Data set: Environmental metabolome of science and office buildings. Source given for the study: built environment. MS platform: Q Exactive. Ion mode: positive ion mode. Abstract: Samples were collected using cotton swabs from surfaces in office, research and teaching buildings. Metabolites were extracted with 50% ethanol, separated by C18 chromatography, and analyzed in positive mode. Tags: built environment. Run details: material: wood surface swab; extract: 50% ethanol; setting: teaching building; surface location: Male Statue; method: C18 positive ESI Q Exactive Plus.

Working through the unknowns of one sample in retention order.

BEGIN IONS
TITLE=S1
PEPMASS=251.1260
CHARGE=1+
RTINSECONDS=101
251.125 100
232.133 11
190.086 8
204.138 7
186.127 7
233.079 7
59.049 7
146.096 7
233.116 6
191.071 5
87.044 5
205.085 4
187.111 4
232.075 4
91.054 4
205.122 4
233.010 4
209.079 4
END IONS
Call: Losses from the precursor: H2O to 233.116, C3H6 to 209.079, CH2O2 to 205.122, C2H6O to 205.085. Ion formula probably C12H20NaO4+. This scan alone may not settle the call.

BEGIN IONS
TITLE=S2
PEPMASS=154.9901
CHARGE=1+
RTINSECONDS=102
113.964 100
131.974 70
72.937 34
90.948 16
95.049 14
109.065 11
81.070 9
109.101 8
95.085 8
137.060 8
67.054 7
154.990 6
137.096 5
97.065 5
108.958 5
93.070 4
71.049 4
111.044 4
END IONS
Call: Reads as inorganic or metal-containing ion. Estimated probability 0.80.

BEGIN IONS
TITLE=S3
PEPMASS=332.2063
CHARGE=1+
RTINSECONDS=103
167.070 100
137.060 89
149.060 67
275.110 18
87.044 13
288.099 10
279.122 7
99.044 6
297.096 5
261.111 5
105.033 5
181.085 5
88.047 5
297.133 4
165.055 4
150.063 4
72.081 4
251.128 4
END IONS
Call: Ion C16H30NO6+, likely [M+NH4]+ of C16H26O6; structure open. This scan alone may not settle the call. Estimated probability 0.72.

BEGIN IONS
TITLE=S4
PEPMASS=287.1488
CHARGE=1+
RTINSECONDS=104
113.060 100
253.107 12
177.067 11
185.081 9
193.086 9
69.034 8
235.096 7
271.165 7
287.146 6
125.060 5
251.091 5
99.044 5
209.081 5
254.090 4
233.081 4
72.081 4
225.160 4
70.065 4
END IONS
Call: Tentatively C=C(C)C(=O)OCCOCCOCCOC(=O)C(=C)C (C14H22O6, [M+H]+). Estimated probability 0.52.
Possible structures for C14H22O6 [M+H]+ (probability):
- C=C(C)C(=O)OCCOCCOCCOC(=O)C(=C)C, p=52%
- something else, p=48%

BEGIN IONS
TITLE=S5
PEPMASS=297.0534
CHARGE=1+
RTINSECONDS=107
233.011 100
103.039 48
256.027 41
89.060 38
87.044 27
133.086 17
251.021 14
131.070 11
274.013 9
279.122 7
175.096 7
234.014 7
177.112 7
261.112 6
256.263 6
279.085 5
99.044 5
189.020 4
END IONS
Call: Low-mass fragments fit 131.070 C6H11O3+, 103.039 C4H7O3+, 89.060 C4H9O2+, 87.044 C4H7O2+. Possible markers: 89.060 (polyethylene glycol unit).

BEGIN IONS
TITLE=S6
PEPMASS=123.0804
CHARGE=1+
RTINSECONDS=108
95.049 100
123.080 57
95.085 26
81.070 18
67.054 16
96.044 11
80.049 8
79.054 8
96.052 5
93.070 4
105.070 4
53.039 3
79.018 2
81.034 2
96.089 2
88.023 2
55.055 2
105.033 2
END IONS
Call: Losses from the precursor: CO to 95.085, C2H4 to 95.049, C2H2O to 81.070. Ion C8H11O+, likely [M+H]+ of C8H10O; structure open. Estimated probability 0.85.
Possible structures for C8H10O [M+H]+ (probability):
- 4-Ethylphenol, CCc1ccc(O)cc1, p=6%
- 2-Phenylethanol, OCCc1ccccc1, p=3%
- 2-Ethylphenol, CCc1ccccc1O, p=3%
- something else, p=88%

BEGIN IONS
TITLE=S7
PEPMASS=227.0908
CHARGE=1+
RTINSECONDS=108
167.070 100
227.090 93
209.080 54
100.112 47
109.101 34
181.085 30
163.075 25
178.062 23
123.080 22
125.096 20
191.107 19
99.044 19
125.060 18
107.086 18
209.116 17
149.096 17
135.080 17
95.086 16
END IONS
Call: Losses from the precursor: H2O to 209.080, CH2O2 to 181.085, C2H4O2 to 167.070, CH2O2 + H2O to 163.075. Low-mass fragments fit 167.070 C9H11O3+, 149.096 C10H13O+, 125.096 C8H13O+, 125.060 C7H9O2+, 123.080 C8H11O+, 109.101 C8H13+, 107.086 C8H11+, 99.044 C5H7O2+.

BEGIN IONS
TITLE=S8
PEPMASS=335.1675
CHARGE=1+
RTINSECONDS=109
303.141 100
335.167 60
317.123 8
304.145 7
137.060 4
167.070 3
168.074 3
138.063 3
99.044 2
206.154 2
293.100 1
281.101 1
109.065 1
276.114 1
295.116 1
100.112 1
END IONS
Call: Losses from the precursor: CH4O to 303.141. Tentative formulas, best first: C19H27O3S+ (score 0.25, explains 51%).

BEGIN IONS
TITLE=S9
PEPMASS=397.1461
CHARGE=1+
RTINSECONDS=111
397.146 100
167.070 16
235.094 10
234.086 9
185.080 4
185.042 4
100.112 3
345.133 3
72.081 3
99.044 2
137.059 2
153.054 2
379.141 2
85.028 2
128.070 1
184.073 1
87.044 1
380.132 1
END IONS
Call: Losses from the precursor: C6H10O5 to 235.094. Ion C17H26NaO9+, likely [M+Na]+ of C17H26O9; structure open. Estimated probability 0.72.
Possible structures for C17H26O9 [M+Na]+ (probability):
- Dihydrosyringin, COc1cc(CCCO)cc(OC)c1OC1OC(CO)C(O)C(O)C1O, p=25%
- something else, p=75%

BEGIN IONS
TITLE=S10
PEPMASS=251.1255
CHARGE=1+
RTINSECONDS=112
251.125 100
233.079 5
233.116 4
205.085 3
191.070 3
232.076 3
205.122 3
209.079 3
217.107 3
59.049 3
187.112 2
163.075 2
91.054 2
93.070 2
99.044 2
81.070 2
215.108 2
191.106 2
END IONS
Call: Losses from the precursor: C3H6 to 209.079. Ion C12H20NaO4+, likely [M+Na]+ of C12H20O4; structure open. This scan alone may not settle the call. Estimated probability 0.78.

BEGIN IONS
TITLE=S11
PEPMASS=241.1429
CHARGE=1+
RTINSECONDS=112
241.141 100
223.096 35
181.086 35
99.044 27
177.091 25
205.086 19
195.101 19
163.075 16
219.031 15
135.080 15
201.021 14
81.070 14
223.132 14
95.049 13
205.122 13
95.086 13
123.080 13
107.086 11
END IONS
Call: Losses from the precursor: H2O to 223.132, 2 H2O to 205.122, C2H6O to 195.101, C6H10O4 to 95.086. Low-mass fragments fit 135.080 C9H11O+, 123.080 C8H11O+, 107.086 C8H11+, 99.044 C5H7O2+, 95.086 C7H11+, 95.049 C6H7O+, 81.070 C6H9+.

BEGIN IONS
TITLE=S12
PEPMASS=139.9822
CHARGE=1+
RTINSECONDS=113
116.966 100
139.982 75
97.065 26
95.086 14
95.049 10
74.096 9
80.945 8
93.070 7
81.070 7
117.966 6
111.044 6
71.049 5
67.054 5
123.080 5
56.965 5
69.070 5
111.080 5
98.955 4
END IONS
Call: Unknown.

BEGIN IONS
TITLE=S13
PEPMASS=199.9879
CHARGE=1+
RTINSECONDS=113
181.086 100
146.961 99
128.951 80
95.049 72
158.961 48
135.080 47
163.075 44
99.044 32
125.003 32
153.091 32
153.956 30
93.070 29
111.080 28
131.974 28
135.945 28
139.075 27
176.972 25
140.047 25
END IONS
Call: Probably not a sample metabolite as such: iron adduct ion, FeC5H8N2O3+. Estimated probability 0.94.

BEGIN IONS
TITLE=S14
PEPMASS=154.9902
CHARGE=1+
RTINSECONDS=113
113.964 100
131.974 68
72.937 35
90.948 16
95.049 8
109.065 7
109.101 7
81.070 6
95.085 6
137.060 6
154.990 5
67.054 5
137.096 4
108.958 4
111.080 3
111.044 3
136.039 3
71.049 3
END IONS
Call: Reads as inorganic or metal-containing ion. Estimated probability 0.80.

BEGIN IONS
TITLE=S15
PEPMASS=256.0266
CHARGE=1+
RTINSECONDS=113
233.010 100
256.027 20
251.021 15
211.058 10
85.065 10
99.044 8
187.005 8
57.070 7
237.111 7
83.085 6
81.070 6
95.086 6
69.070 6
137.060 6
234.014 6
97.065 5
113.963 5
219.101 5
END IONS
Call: Probably not a sample metabolite as such: iron adduct ion, FeC9H14NO4+. This scan alone may not settle the call. Estimated probability 0.74.

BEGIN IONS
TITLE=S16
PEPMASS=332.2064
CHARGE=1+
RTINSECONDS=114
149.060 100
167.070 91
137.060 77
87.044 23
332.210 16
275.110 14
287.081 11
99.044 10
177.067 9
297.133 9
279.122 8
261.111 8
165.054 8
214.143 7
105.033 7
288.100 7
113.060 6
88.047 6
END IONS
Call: Ion C16H30NO6+, likely [M+NH4]+ of C16H26O6; structure open. This scan alone may not settle the call. Estimated probability 0.72.

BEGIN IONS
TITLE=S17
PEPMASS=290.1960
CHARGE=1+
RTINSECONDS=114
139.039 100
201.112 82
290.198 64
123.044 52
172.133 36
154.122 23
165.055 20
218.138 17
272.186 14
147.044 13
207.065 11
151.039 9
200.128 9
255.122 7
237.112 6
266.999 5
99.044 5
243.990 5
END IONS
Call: Losses from the precursor: H2O to 272.186. Low-mass fragments fit 172.133 C9H18NO2+, 154.122 C9H16NO+, 99.044 C5H7O2+.

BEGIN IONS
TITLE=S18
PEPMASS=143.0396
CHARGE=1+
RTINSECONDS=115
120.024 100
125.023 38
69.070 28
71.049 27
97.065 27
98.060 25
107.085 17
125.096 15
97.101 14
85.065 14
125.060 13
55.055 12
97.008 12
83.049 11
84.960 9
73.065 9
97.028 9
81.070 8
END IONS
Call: Low-mass fragments fit 98.060 C5H8NO+, 97.065 C6H9O+, 83.049 C5H7O+, 81.070 C6H9+, 71.049 C4H7O+, 69.070 C5H9+.

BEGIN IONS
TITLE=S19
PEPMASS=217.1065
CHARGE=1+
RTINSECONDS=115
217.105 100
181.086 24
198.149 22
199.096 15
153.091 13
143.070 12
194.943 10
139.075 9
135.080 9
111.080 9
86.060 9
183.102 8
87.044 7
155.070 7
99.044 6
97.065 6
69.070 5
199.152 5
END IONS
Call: Losses from the precursor: H2O to 199.096, 2 H2O to 181.086, CH2O2 + H2O to 153.091. Low-mass fragments fit 155.070 C8H11O3+, 143.070 C7H11O3+, 139.075 C8H11O2+, 111.080 C7H11O+, 99.044 C5H7O2+, 97.065 C6H9O+, 87.044 C4H7O2+, 86.060 C4H8NO+.

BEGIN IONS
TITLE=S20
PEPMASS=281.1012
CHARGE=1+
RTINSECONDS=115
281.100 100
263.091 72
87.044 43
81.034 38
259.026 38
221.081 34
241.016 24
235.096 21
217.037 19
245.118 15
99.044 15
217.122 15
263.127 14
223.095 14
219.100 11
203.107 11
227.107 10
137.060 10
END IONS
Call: Losses from the precursor: H2O to 263.091, CH2O2 to 235.096, C2H4O2 to 221.081. Tentative formulas, best first: C14H17O6+ (score 0.88, explains 62%). If right, neutral C14H16O6, [M+H]+. If C14H17O6+: assigned ions: 263.091 C14H15O5+, 221.081 C12H13O4+, 87.044 C4H7O2+, 81.034 C5H5O+.

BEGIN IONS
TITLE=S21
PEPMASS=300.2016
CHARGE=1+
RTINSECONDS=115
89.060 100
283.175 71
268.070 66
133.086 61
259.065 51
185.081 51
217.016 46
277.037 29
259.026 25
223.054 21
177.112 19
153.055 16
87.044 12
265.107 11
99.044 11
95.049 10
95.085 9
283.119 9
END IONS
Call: Losses from the precursor: NH3 to 283.175. Assigned ions: 283.175 C12H27O7+, 153.055 C8H9O3+, 133.086 C6H13O3+, 99.044 C5H7O2+, 89.060 C4H9O2+, 87.044 C4H7O2+. Tentatively Hexaethylene glycol, OCCOCCOCCOCCOCCOCCO (C12H26O7, [M+NH4]+).

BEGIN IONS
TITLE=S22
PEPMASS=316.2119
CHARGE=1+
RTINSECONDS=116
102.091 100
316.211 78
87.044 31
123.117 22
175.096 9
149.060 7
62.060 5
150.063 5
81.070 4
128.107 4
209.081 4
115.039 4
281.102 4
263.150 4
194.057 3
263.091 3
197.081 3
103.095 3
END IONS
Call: Ion C16H30NO5+, likely [M+H]+ of C16H29NO5; structure open. Estimated probability 0.78.
Possible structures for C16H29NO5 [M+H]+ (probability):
- CC1(C)CC(OC(=O)CCCC(=O)O)CC(C)(C)N1CCO (in silico), p=13%
- COC(=O)CCC(=O)OCCN1C(C)(C)CC(O)CC1(C)C, p=3%
- something else, p=84%

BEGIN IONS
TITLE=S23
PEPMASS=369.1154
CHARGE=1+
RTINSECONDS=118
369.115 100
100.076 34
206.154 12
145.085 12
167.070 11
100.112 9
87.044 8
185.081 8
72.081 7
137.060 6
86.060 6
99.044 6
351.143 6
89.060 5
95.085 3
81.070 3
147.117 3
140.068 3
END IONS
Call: Ion formula probably C15H22NaO9+. This scan alone may not settle the call.

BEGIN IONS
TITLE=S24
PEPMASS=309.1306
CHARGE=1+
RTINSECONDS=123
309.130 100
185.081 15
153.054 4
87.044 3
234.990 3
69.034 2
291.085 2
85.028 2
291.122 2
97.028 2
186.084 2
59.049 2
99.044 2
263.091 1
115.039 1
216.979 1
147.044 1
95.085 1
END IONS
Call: Assigned ions: 185.081 C9H13O4+, 153.054 C8H9O3+, 87.044 C4H7O2+, 69.034 C4H5O+. Ion formula probably C14H22NaO6+. Estimated probability 0.63.

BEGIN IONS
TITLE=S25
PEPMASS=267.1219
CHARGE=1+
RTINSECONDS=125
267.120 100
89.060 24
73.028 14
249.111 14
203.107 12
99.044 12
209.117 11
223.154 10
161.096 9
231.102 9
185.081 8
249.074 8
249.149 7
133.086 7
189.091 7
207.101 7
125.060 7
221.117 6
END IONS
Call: Losses from the precursor: H2O to 249.111, CH2O2 to 221.117, C2H4O2 to 207.101, CH2O2 + H2O to 203.107. Low-mass fragments fit 133.086 C6H13O3+, 125.060 C7H9O2+, 99.044 C5H7O2+, 89.060 C4H9O2+, 73.028 C3H5O2+. Possible markers: 133.086 (polyethylene glycol unit), 89.060 (polyethylene glycol unit).
